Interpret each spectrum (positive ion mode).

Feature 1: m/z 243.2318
71.085:82[C5H11+ (C10H20O2 lost)] 81.070:50[C6H9+ (C9H22O2 lost)] 83.085:50[C6H11+ (C9H20O2 lost)] 85.101:146[C6H13+ (C9H18O2 lost)] 89.060:164 93.070:41[C7H9+ (C8H22O2 lost)] 95.085:116[C7H11+ (C8H20O2 lost)] 97.065:39[C6H9O+ (C9H22O lost)] 101.060:40[C5H9O2+ (C10H22 lost)] 103.075:121[C5H11O2+ (C10H20 lost)] 111.080:38[C7H11O+ (C8H20O lost)] 125.097:41[C8H13O+ (C7H18O lost)] 135.118:46 139.110:38 205.195:50 223.206:46 243.232:999[precursor]
Annotation: Tentatively the lipid FA 15:0 (C15H30O2, [M+H]+). Estimated probability 0.63. Elutes at 14.7 min.

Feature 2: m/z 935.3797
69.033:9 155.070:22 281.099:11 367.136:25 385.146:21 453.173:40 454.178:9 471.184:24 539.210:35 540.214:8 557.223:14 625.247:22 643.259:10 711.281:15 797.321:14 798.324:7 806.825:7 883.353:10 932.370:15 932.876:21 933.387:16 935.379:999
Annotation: Small ions: 155.070 C8H11O3+, 69.033 C4H5O+. Formula: undetermined. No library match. Elutes at 14.8 min.

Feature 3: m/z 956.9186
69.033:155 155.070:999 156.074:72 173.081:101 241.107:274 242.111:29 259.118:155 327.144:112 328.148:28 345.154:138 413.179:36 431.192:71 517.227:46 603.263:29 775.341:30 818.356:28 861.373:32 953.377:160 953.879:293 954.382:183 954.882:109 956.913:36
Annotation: Small ions: 173.081 C8H13O4+, 155.070 C8H11O3+, 69.033 C4H5O+. Formula: undetermined. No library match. Elutes at 15.0 min.

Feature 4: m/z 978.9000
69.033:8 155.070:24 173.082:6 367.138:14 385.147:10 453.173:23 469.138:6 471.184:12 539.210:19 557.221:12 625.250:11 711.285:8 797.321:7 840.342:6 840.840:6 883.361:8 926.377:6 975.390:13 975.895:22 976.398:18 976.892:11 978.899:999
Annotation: Small ions: 173.082 C9H9N4+, 155.070 C8H11O3+, 69.033 C4H5O+. Formula: undetermined. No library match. Elutes at 15.0 min.

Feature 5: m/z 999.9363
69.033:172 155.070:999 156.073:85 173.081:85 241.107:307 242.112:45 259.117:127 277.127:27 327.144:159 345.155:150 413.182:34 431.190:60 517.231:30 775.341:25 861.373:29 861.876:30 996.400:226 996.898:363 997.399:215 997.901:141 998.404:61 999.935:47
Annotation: Small ions: 155.070 C8H11O3+, 69.033 C4H5O+. Formula: undetermined. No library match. Elutes at 15.2 min.

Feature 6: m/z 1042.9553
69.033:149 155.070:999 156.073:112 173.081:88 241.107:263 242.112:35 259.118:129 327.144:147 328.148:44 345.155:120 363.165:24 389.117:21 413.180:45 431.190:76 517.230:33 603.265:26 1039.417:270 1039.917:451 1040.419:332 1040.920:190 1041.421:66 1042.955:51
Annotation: Small ions: 173.081 C8H13O4+, 155.070 C8H11O3+, 69.033 C4H5O+. Formula: undetermined. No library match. Elutes at 15.5 min.

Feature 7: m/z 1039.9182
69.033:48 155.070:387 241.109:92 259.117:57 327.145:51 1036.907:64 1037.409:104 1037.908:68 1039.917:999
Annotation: Small ions: 155.070 C8H11O3+, 69.033 C4H5O+. Formula: undetermined. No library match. Elutes at 15.5 min.

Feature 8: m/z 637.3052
83.049:62[C5H7O+] 91.054:22 147.116:228[C11H15+] 148.120:28 161.133:23 163.015:41[C5H8O4P+] 189.164:34 227.047:32 239.047:130[C11H12O4P+] 260.992:30 295.110:44 337.024:898[C11H15O8P2+] 338.027:104 393.086:705[C15H23O8P2+] 394.090:105 469.118:122[C21H27O8P2+ (C12H24 lost)] 470.122:26 525.180:273[C25H35O8P2+ (C8H16 lost)] 526.183:70 581.243:335[C29H43O8P2+ (C4H8 lost)] 582.247:99 637.304:999[precursor]
Annotation: Best ion formula, uncertain: C33H51O8P2+. Estimated probability 0.58. Elutes at 15.7 min.
Possible structures for C33H50O8P2 [M+H]+ (probability): 47% CC(C)(C)c1ccc(OP2(=O)OCC3(CO2)COP(=O)(Oc2ccc(C(C)(C)C)cc2C(C)(C)C)OC3)c(C(C)(C)C)c1; 53% none of these

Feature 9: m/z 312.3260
88.075:152[C4H10NO+] 102.091:80[C5H12NO+] 144.137:44[C8H18NO+ (C12H24 lost)] 256.263:302[C16H34NO+ (C4H8 lost)] 257.268:48 312.326:999[precursor]
Annotation: [M+H]+ of C20H41NO; a weak lead is N-butylhexadecanamide, CCCCCCCCCCCCCCCC(=O)NCCCC or something close to it. Estimated probability 0.69. Elutes at 16.7 min.
Possible structures for C20H41NO [M+H]+ (probability): 69% N-butylhexadecanamide, CCCCCCCCCCCCCCCC(=O)NCCCC; 31% none of these

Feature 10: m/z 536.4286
277.215:96[C18H29O2+] 291.230:57[C17H32NaO2+] 292.235:62 293.245:60[C17H34NaO2+] 319.260:76[C19H36NaO2+] 324.228:114 347.292:125[C21H40NaO2+ (C9H19NO3 lost)] 352.308:47 376.330:44 415.353:107[C26H48NaO2+ (C4H11NO3 lost)] 416.362:106 417.367:46 419.350:122[C25H48NaO3+ (C5H11NO2 lost)] 433.365:58[C26H50NaO3+ (C4H9NO2 lost)] 489.426:333 490.431:102 536.428:999[precursor]
Annotation: Best ion formula, uncertain: C30H59NNaO5+. Another ion of the same compound would help confirm this. Estimated probability 0.80. Elutes at 16.8 min.

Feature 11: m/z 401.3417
79.054:38[C6H7+] 81.070:207[C6H9+] 91.054:40[C7H7+] 93.071:88 95.086:257[C7H11+] 105.070:46[C8H9+] 107.048:42[C7H7O+] 107.085:77[C8H11+] 109.101:94[C8H13+] 119.086:44[C9H11+] 121.100:44[C9H13+] 123.117:63[C9H15+] 131.085:53[C10H11+] 133.101:51[C10H13+] 135.116:60[C10H15+] 145.101:52[C11H13+] 147.116:38[C11H15+] 157.102:61[C12H13+] 159.118:95 175.113:85 383.330:45[C27H43O+ (H2O lost)] 401.341:999[precursor]
Annotation: Tentatively 7-Oxocholesterol, CC(C)CCCC(C)C1CCC2C3C(=O)C=C4CC(O)CCC4(C)C3CCC12C (C27H44O2, [M+H]+). Likely class: Steroids and steroid derivatives. Estimated probability 0.59. Elutes at 16.9 min.
Possible structures for C27H44O2 [M+H]+ (probability): 59% 7-Oxocholesterol, CC(C)CCCC(C)C1CCC2C3C(=O)C=C4CC(O)CCC4(C)C3CCC12C; 41% none of these

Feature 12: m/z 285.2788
69.070:74[C5H9+] 71.085:80[C5H11+] 81.070:53[C6H9+] 83.050:50[C5H7O+] 83.086:130[C6H11+] 85.101:127[C6H13+] 89.059:192 95.085:70[C7H11+ (C11H26O2 lost)] 97.065:53[C6H9O+ (C12H28O lost)] 97.101:52[C7H13+ (C11H24O2 lost)] 103.076:125[C5H11O2+ (C13H26 lost)] 109.101:47[C8H13+ (C10H24O2 lost)] 117.090:42[C6H13O2+ (C12H24 lost)] 121.100:49[C9H13+ (C9H24O2 lost)] 285.279:999[precursor]
Annotation: [M+H]+ of C18H36O2; a weak lead is stearic acid, CCCCCCCCCCCCCCCCCC(=O)O or something close to it. Estimated probability 0.55. Elutes at 17.2 min.
Possible structures for C18H36O2 [M+H]+ (probability): 55% stearic acid, CCCCCCCCCCCCCCCCCC(=O)O; 3% 7,15-dimethylhexadecanoic acid, CC(C)CCCCCCCC(C)CCCCCC(=O)O; 3% 10,15-dimethylhexadecanoic acid, CC(C)CCCCC(C)CCCCCCCCC(=O)O; 39% none of these

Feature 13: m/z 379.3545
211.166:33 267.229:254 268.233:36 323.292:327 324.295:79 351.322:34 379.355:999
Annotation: C21H43N6+; most likely C21H42N6 as [M+H]+. No structure assigned. Elutes at 17.4 min.

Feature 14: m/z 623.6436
312.326:999[C20H42NO+] 313.329:205 314.333:23 540.007:24 622.027:208
Annotation: Best ion formula, uncertain: C40H83N2O2+. Estimated probability 0.79. Elutes at 17.6 min.

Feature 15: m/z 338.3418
69.069:70[C5H9+] 81.069:72[C6H9+] 83.085:180[C6H11+] 86.060:37[C4H8NO+] 93.070:68[C7H9+] 95.085:106[C7H11+] 97.065:61[C6H9O+] 97.101:149[C7H13+] 100.075:74[C5H10NO+] 107.085:54[C8H11+] 109.101:68[C8H13+] 111.080:57[C7H11O+] 111.116:48[C8H15+] 114.091:69[C6H12NO+] 121.100:65[C9H13+] 125.096:35[C8H13O+] 135.117:49[C10H15+] 149.132:40[C11H17+ (C11H27NO lost)] 303.304:80[C22H39+ (H2O + NH3 lost)] 321.315:185[C22H41O+ (NH3 lost)] 322.319:47 338.341:999[precursor]
Annotation: C22H44NO+; most likely C22H43NO as [M+H]+. No structure assigned. Likely class: Fatty Acyls. Estimated probability 0.96. Elutes at 17.7 min.

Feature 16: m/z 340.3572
71.085:26[C5H11+] 88.075:81[C4H10NO+] 97.100:24[C7H13+] 102.090:59[C5H12NO+] 116.107:29[C6H14NO+] 130.122:30[C7H16NO+] 144.138:26[C8H18NO+ (C14H28 lost)] 284.295:274[C18H38NO+ (C4H8 lost)] 285.298:55 338.342:37 340.357:999[precursor]
Annotation: C22H46NO+; most likely C22H45NO as [M+H]+. No structure assigned. Estimated probability 0.96. Elutes at 18.1 min.
Possible structures for C22H45NO [M+H]+ (probability): 23% N-butyloctadecanamide, CCCCCCCCCCCCCCCCCC(=O)NCCCC; 77% none of these

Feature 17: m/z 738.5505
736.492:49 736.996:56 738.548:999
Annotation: The ion is C40H77NNaO9+. Another ion of the same compound would help confirm this. Elutes at 18.7 min.

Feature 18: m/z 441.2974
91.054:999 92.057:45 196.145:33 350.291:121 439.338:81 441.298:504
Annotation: Small ions: 91.054 C7H7+. Formula: undetermined. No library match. Elutes at 19.0 min.

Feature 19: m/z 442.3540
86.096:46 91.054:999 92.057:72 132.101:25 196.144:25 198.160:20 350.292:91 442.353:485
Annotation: Small ions: 91.054 C7H7+. Tentative formulas, best first: C25H48NO5+ (score 0.14, explains 62%). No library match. Elutes at 19.0 min.

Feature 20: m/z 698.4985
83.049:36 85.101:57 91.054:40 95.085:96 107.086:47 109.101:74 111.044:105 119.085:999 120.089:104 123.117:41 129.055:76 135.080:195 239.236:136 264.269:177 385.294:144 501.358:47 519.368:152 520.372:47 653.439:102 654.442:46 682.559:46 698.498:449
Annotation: Mass differences fit C2H7N to 653.439. Tentative formulas, best first: C42H68NO7+ (score 0.65, explains 71%). Top candidate: [M+H]+ of C42H67NO7. Assuming C42H68NO7+: main product ions: 653.439 C40H61O7+, 519.368 C31H51O6+, 501.358 C31H49O5+, 385.294 C22H41O5+, 264.269 C18H34N+, 239.236 C16H31O+, 135.080 C9H11O+, 129.055 C6H9O3+, 123.117 C9H15+, 119.085 C9H11+, 111.044 C6H7O2+, 109.101 C8H13+, 107.086 C8H11+, 95.085 C7H11+, 91.054 C7H7+, 85.101 C6H13+. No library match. Elutes at 19.1 min.

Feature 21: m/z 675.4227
195.062:24[C8H12NaO4+] 223.093:45[C10H16NaO4+] 309.131:119[C14H22NaO6+] 395.169:48 675.421:999[precursor]
Annotation: Best ion formula, uncertain: C40H60NaO7+. Another ion of the same compound would help confirm this. Estimated probability 0.76. Elutes at 19.1 min.

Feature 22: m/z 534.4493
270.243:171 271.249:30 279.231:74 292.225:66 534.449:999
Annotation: Best ion formula, uncertain: C31H61NNaO4+. Another ion of the same compound would help confirm this. Elutes at 19.5 min.

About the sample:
Acquired on: impact II
Run details: run type: blank; method: positive mode, impact II
Project: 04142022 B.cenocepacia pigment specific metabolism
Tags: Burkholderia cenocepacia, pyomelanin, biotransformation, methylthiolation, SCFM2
